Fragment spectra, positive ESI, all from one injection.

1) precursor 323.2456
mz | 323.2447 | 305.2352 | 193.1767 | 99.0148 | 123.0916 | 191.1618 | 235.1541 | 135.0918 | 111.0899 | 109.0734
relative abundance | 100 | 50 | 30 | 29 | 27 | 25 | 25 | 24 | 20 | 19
Low-mass fragments fit 135.0918 C8H11N2+, 123.0916 C7H11N2+. It comes off at 373 s.

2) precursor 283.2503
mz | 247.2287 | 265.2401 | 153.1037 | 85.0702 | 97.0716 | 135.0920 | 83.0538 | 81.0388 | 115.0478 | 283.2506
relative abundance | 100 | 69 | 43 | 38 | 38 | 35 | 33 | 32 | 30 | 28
Neutral losses: 2 H2O to 247.2287. It comes off at 374 s.

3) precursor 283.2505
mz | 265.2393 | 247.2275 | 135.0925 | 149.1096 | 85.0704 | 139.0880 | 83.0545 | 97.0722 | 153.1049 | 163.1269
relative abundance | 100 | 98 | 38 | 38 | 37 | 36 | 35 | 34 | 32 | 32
Neutral losses: H2O to 265.2393, 2 H2O to 247.2275. It comes off at 378 s.

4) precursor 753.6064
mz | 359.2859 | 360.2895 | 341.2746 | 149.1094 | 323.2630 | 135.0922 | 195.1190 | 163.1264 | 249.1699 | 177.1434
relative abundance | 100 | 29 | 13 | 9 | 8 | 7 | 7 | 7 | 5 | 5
Tentative composition C48H81O6+. Some main peaks are unassigned, so the spectrum may be mixed. It comes off at 367 s.

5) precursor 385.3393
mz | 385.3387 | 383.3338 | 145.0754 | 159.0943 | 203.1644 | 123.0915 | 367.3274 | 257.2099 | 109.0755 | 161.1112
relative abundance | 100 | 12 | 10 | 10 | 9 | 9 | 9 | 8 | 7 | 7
Neutral losses: H2O to 367.3274. Low-mass fragments fit 145.0754 C9H9N2+, 123.0915 C7H11N2+, 109.0755 C6H9N2+. It comes off at 381 s.

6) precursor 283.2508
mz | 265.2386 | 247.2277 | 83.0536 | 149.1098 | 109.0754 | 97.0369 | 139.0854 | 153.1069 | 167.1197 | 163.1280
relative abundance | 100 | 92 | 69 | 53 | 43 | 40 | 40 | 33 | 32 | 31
Neutral losses: H2O to 265.2386, 2 H2O to 247.2277. It comes off at 373 s.

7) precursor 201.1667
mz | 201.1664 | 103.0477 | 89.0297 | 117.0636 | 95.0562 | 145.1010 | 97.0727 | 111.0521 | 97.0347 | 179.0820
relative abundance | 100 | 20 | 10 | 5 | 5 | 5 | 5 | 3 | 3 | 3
No confident match or formula. It comes off at 365 s.

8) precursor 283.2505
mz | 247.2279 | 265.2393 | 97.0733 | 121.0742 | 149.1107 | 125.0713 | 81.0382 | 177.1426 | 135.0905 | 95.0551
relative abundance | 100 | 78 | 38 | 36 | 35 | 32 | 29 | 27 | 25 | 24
Neutral losses: H2O to 265.2393, 2 H2O to 247.2279. Low-mass fragments fit 125.0713 C6H9N2O+. It comes off at 374 s.

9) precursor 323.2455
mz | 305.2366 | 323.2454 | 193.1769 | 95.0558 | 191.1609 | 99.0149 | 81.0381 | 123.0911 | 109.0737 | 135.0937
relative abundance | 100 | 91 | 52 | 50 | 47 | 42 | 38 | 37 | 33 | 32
Low-mass fragments fit 123.0911 C7H11N2+. It comes off at 372 s.

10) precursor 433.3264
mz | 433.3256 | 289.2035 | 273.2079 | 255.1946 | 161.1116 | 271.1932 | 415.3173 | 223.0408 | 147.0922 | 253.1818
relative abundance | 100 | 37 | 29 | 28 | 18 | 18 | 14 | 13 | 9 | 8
No confident match or formula. It comes off at 372 s.

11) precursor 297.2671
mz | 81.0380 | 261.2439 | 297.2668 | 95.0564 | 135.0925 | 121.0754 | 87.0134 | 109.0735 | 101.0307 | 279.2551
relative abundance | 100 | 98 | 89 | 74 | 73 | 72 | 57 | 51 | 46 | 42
Neutral losses: H2O to 279.2551, 2 H2O to 261.2439. It comes off at 382 s.

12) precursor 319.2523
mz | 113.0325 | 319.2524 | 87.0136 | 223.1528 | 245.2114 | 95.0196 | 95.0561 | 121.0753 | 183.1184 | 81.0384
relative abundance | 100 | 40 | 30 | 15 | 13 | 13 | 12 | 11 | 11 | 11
No annotation. It comes off at 385 s.

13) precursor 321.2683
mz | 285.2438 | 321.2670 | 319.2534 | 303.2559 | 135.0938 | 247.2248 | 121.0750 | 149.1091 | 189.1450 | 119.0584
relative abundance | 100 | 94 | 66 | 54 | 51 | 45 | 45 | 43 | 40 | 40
Neutral losses: H2O to 303.2559. It comes off at 375 s.

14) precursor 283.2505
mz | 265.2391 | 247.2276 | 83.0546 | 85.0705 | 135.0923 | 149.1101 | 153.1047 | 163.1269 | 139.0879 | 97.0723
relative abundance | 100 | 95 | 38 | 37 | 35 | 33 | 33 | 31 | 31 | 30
Neutral losses: H2O to 265.2391, 2 H2O to 247.2276. It comes off at 377 s.

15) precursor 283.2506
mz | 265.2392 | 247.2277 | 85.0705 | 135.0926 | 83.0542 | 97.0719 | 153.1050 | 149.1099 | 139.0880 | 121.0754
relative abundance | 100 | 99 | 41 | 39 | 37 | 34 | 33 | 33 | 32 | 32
Neutral losses: H2O to 265.2392, 2 H2O to 247.2277. It comes off at 378 s.

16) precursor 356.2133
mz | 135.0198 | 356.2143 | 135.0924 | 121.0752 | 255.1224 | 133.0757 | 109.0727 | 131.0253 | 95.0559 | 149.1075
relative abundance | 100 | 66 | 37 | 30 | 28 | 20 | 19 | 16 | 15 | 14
Low-mass fragments fit 149.1075 C9H13N2+, 133.0757 C8H9N2+, 121.0752 C7H9N2+. It comes off at 365 s.

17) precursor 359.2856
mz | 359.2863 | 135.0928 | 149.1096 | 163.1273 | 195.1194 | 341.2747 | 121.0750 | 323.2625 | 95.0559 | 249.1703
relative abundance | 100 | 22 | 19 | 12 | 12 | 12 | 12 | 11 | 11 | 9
Neutral losses: H2O to 341.2747, 2 H2O to 323.2625. It comes off at 368 s.

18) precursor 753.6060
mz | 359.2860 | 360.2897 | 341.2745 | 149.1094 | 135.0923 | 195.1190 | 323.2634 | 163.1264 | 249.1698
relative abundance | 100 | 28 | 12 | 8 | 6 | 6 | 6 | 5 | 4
Tentative composition C48H81O6+. Some main peaks are unassigned, so the spectrum may be mixed. It comes off at 366 s.

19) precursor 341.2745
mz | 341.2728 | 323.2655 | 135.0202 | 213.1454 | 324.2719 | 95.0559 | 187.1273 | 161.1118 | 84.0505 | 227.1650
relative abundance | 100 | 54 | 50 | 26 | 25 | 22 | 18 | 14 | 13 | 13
Unassigned. It comes off at 363 s.

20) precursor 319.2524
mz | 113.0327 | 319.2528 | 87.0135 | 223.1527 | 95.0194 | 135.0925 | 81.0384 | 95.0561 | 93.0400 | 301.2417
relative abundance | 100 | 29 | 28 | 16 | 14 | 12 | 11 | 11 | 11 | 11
Unassigned. It comes off at 384 s.

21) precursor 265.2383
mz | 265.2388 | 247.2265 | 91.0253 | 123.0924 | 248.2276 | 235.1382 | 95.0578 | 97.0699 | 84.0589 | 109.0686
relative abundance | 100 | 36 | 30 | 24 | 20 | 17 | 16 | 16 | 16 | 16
Neutral losses: H2O to 247.2265. Low-mass fragments fit 123.0924 C7H11N2+. It comes off at 375 s.

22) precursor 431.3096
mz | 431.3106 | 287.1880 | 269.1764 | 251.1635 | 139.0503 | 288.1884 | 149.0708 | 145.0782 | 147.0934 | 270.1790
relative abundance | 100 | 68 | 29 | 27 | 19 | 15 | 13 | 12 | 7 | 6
Low-mass fragments fit 139.0503 C6H7N2O2+. It comes off at 364 s.

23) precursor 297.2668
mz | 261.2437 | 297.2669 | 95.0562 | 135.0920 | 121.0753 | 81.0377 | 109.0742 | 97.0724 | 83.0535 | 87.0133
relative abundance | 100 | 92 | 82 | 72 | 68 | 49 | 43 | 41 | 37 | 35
Neutral losses: 2 H2O to 261.2437. It comes off at 382 s.

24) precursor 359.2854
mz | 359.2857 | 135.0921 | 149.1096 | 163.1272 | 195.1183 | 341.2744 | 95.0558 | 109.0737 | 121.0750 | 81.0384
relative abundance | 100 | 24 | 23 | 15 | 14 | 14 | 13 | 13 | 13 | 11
Neutral losses: H2O to 341.2744. Low-mass fragments fit 135.0921 C8H11N2+. It comes off at 368 s.

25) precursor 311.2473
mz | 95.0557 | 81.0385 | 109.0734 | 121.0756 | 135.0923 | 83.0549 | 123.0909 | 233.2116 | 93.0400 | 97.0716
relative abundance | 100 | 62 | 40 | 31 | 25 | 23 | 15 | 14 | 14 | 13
Low-mass fragments fit 123.0909 C7H11N2+, 121.0756 C7H9N2+. It comes off at 369 s.

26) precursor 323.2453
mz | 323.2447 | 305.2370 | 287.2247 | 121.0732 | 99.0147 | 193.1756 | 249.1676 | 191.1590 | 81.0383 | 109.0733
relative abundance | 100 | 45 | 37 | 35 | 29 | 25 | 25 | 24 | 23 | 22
No confident match or formula. It comes off at 374 s.

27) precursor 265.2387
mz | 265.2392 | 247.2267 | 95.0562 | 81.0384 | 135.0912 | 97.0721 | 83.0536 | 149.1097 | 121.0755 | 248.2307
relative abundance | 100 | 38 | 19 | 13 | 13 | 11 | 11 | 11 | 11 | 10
Neutral losses: H2O to 247.2267. Low-mass fragments fit 135.0912 C8H11N2+, 121.0755 C7H9N2+. It comes off at 377 s.

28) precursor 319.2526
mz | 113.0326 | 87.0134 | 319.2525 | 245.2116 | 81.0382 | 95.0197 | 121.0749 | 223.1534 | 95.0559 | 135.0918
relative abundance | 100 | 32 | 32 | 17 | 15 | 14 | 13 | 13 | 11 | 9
Unassigned. It comes off at 386 s.

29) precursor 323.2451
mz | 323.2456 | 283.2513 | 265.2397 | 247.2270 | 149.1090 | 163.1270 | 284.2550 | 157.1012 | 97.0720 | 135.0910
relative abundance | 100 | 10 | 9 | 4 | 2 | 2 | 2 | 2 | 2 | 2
Low-mass fragments fit 157.1012 C12H13+, 135.0910 C8H11N2+. It comes off at 378 s.

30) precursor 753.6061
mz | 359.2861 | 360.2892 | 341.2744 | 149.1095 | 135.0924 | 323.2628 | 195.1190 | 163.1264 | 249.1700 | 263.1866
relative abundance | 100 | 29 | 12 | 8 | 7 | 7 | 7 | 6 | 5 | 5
Tentative composition C48H81O6+. Some main peaks are unassigned, so the spectrum may be mixed. It comes off at 367 s.

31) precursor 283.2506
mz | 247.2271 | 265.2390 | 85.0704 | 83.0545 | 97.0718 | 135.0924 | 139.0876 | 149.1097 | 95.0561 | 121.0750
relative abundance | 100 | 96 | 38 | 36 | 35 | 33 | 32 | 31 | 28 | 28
Neutral losses: H2O to 265.2390, 2 H2O to 247.2271. It comes off at 379 s.

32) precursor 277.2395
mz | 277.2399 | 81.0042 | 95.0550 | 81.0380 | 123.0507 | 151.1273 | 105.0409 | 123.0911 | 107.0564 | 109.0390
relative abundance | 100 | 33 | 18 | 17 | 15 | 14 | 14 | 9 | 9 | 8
Low-mass fragments fit 123.0911 C7H11N2+. It comes off at 386 s.

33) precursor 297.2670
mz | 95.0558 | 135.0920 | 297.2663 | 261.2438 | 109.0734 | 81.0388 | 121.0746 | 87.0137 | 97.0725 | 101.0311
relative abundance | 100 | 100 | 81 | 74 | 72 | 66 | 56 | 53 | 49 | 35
Neutral losses: 2 H2O to 261.2438. It comes off at 383 s.

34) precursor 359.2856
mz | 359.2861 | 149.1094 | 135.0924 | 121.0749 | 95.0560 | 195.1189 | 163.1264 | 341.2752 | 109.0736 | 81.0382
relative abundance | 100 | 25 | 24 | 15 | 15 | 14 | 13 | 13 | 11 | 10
No confident match or formula. It comes off at 367 s.

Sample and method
Source: Homo sapiens
Mass spectrometer: maXis
This injection: treatment: storage in 100% ethanol; material: feces on swab
Dataset: 20200205 FecalKit LCMS Evaluation
